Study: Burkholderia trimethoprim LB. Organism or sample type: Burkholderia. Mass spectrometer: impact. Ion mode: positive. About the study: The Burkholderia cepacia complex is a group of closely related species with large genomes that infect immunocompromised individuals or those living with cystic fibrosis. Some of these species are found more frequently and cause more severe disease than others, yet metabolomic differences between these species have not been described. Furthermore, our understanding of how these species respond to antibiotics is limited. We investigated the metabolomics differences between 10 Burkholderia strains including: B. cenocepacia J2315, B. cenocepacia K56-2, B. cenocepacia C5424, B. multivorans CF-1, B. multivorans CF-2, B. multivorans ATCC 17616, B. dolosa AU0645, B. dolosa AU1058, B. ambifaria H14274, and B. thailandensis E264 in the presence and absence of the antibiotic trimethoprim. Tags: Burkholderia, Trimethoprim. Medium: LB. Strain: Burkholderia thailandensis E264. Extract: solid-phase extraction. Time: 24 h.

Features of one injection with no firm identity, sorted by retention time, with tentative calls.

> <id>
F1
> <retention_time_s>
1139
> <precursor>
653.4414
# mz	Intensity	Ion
91.0532	27
115.0861	107
116.0703	36
119.0850	999	C9H11+
120.0892	98
651.5659	68
653.4399	134	C40H61O7+ (precursor)
Assignment: Best ion formula, uncertain: C40H61O7+. Another ion of the same compound would help confirm this. (p = 0.75)

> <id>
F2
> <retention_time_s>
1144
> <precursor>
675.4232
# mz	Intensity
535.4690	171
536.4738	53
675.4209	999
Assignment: Best ion formula, uncertain: C40H60NaO7+. Another ion of the same compound would help confirm this.

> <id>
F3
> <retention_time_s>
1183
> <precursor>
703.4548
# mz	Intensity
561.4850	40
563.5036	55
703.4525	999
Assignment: Best ion formula, uncertain: C42H64NaO7+. Another ion of the same compound would help confirm this.

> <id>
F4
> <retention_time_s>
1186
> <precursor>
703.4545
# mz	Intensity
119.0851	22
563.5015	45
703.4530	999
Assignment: Best ion formula, uncertain: C42H64NaO7+. Another ion of the same compound would help confirm this.

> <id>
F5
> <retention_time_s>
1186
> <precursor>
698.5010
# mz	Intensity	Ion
91.0540	25
111.0432	22
119.0851	999	C9H11+
120.0887	106
129.0543	41	C6H9O3+
133.0645	22
135.0798	27
681.4711	231	C42H65O7+ loss of NH3
682.4749	106
683.4801	30
Assignment: C42H68NO7+; most likely C42H64O7 as [M+NH4]+. No structure assigned. (p = 0.72).
Ranked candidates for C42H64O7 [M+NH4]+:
CCCCCCCCCCCCCCCCCC(=O)OCC(O)C1OC(c2ccc(C)c(C)c2)OC2COC(c3ccc(C)c(C)c3)OC21: 0.33
not listed: 0.67
